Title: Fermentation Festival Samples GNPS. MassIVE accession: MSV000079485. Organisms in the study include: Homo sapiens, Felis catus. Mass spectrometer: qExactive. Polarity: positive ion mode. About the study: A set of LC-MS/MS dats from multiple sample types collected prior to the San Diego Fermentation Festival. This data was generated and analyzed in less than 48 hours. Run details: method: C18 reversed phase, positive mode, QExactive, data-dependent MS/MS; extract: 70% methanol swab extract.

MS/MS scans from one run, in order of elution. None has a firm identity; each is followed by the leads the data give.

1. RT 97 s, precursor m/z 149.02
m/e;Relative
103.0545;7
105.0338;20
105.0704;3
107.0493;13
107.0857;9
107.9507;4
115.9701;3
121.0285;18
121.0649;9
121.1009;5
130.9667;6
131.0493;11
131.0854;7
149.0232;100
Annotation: Formula: undetermined. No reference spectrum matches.

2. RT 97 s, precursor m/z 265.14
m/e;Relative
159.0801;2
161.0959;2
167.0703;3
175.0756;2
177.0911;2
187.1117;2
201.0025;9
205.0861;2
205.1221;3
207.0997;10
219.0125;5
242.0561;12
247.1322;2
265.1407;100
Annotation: Formula: undetermined. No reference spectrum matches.

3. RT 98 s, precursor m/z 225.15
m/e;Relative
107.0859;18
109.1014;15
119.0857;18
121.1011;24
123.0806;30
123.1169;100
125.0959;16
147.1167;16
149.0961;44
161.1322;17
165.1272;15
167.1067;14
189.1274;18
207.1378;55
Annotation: Low-mass fragments fit 165.1272 C11H17O+, 161.1322 C12H17+, 149.0961 C10H13O+, 147.1167 C11H15+, 125.0959 C8H13O+, 123.1169 C9H15+, 123.0806 C8H11O+, 119.0857 C9H11+, 109.1014 C8H13+, 107.0859 C8H11+. Formula: undetermined. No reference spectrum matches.

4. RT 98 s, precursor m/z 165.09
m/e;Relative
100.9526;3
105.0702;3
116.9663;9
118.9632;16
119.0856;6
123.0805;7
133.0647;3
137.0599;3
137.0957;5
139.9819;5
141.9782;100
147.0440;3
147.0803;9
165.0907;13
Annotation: Low-mass fragments fit 123.0805 C8H11O+, 119.0856 C9H11+. Formula: undetermined. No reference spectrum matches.

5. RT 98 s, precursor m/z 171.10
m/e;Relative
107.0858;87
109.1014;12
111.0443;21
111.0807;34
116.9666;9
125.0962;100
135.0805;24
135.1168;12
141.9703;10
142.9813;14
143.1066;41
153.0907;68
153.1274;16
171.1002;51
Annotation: Low-mass fragments fit 143.1066 C8H15O2+, 125.0962 C8H13O+, 111.0807 C7H11O+, 111.0443 C6H7O2+, 109.1014 C8H13+, 107.0858 C8H11+. Formula: undetermined. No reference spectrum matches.

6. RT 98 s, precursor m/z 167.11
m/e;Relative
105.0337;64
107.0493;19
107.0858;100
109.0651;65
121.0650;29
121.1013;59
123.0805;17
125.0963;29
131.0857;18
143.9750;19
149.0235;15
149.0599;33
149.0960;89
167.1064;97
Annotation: Formula: undetermined. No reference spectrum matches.

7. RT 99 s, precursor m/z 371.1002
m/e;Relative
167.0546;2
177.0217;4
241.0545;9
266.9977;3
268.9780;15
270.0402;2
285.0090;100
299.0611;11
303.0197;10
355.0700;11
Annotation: Reads as siloxane background ion. (p = 0.95)

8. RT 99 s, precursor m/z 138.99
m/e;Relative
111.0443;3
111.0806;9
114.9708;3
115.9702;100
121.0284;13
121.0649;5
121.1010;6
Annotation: Formula: undetermined. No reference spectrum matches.

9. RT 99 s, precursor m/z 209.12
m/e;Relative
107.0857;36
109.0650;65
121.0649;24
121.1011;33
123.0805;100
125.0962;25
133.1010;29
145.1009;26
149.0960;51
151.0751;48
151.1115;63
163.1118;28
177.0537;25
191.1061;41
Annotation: Formula: undetermined. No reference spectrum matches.

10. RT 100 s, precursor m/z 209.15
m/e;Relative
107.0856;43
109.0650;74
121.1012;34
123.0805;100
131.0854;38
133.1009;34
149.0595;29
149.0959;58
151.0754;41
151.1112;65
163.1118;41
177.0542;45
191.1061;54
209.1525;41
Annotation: Formula: undetermined. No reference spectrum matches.

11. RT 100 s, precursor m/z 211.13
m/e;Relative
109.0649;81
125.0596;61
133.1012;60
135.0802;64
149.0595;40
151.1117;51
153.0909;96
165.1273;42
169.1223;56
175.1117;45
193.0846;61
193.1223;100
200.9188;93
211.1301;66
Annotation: Low-mass fragments fit 169.1223 C10H17O2+, 135.0802 C9H11O+. Formula: undetermined. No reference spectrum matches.

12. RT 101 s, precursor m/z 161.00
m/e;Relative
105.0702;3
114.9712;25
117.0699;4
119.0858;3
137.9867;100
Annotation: Reads as inorganic or metal-containing ion. (p = 0.80)

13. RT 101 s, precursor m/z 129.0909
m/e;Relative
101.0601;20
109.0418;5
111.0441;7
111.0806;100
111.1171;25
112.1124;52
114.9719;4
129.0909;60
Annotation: Low-mass fragments fit 111.0806 C7H11O+, 101.0601 C5H9O2+. Formula: undetermined. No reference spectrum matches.

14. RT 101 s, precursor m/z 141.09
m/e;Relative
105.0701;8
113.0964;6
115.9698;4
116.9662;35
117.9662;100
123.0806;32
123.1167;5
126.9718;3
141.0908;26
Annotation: Low-mass fragments fit 123.0806 C8H11O+, 113.0964 C7H13O+. Formula: undetermined. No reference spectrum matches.

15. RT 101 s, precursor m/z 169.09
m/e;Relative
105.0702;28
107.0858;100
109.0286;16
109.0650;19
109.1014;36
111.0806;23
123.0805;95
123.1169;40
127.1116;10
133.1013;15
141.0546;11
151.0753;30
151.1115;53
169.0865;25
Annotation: Formula: undetermined. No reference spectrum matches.

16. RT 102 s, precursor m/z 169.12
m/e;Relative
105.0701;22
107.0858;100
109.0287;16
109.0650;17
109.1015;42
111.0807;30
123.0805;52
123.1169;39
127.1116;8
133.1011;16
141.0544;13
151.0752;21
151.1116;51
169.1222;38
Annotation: Low-mass fragments fit 127.1116 C8H15O+, 123.0805 C8H11O+, 111.0807 C7H11O+, 109.0650 C7H9O+. Formula: undetermined. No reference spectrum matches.

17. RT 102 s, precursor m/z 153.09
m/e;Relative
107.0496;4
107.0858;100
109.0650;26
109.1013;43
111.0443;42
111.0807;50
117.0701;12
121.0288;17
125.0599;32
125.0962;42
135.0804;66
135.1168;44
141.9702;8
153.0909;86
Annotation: Low-mass fragments fit 135.0804 C9H11O+, 125.0962 C8H13O+, 125.0599 C7H9O2+, 111.0807 C7H11O+, 111.0443 C6H7O2+, 109.1013 C8H13+, 109.0650 C7H9O+, 107.0858 C8H11+. Formula: undetermined. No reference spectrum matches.

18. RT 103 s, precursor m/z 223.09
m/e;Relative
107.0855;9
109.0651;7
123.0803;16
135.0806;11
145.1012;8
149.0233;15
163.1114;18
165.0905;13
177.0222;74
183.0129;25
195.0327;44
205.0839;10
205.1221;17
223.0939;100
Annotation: Low-mass fragments fit 145.1012 C11H13+, 135.0806 C9H11O+, 123.0803 C8H11O+, 109.0651 C7H9O+, 107.0855 C8H11+. Formula: undetermined. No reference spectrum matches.

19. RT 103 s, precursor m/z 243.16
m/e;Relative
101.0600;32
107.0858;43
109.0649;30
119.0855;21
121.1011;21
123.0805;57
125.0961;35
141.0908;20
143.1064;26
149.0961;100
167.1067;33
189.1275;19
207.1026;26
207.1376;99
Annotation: Low-mass fragments fit 143.1064 C8H15O2+, 141.0908 C8H13O2+, 125.0961 C8H13O+, 123.0805 C8H11O+, 109.0649 C7H9O+, 107.0858 C8H11+, 101.0600 C5H9O2+. Formula: undetermined. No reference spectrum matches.

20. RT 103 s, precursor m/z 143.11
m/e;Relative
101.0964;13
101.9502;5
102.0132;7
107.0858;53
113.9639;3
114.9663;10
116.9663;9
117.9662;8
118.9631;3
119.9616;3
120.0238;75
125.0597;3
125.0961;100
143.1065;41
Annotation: Formula: undetermined. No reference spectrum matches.

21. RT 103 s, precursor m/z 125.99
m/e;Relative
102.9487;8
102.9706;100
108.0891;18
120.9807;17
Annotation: Reads as inorganic or metal-containing ion. (p = 0.80)

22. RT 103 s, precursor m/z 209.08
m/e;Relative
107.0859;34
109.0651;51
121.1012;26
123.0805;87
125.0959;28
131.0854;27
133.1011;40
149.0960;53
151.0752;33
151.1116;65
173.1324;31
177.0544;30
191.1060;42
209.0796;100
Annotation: Low-mass fragments fit 149.0960 C10H13O+, 133.1011 C10H13+, 131.0854 C10H11+, 125.0959 C8H13O+, 123.0805 C8H11O+, 109.0651 C7H9O+, 107.0859 C8H11+. Formula: undetermined. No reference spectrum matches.

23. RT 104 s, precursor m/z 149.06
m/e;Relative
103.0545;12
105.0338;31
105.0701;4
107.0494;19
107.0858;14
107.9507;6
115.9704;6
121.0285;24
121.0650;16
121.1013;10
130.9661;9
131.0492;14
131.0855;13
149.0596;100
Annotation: Low-mass fragments fit 121.0650 C8H9O+, 107.0494 C7H7O+, 105.0701 C8H9+, 103.0545 C8H7+. Formula: undetermined. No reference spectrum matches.

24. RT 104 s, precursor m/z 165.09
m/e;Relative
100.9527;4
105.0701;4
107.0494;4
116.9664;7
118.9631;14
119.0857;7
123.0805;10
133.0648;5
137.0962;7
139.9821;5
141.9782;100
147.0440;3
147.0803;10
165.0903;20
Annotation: Low-mass fragments fit 137.0962 C9H13O+, 123.0805 C8H11O+, 119.0857 C9H11+. Formula: undetermined. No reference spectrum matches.

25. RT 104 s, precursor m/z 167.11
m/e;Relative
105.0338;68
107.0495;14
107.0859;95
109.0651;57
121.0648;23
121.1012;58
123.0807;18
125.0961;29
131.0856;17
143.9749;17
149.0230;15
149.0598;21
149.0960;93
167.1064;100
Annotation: Formula: undetermined. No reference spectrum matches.

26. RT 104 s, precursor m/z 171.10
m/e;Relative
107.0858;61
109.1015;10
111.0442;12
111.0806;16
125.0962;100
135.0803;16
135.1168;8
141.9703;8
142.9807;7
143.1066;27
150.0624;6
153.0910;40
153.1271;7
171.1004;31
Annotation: Low-mass fragments fit 143.1066 C8H15O2+, 125.0962 C8H13O+, 111.0806 C7H11O+, 111.0442 C6H7O2+, 109.1015 C8H13+, 107.0858 C8H11+. Formula: undetermined. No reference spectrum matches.

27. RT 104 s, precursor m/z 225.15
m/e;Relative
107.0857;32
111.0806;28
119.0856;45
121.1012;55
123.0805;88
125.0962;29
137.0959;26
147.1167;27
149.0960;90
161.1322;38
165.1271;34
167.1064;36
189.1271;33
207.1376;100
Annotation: Low-mass fragments fit 161.1322 C12H17+, 149.0960 C10H13O+, 147.1167 C11H15+, 137.0959 C9H13O+, 125.0962 C8H13O+, 123.0805 C8H11O+, 119.0856 C9H11+, 111.0806 C7H11O+, 107.0857 C8H11+. Formula: undetermined. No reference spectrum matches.

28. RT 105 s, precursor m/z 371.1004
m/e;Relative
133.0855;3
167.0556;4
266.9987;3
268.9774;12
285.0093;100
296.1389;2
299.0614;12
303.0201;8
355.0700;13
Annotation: Reads as siloxane background ion. (p = 0.95)

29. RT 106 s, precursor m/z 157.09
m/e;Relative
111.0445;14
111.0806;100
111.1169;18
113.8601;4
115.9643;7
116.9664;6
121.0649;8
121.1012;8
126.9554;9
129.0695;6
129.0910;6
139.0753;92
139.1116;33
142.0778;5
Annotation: Low-mass fragments fit 129.0695 C10H9+. Formula: undetermined. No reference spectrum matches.
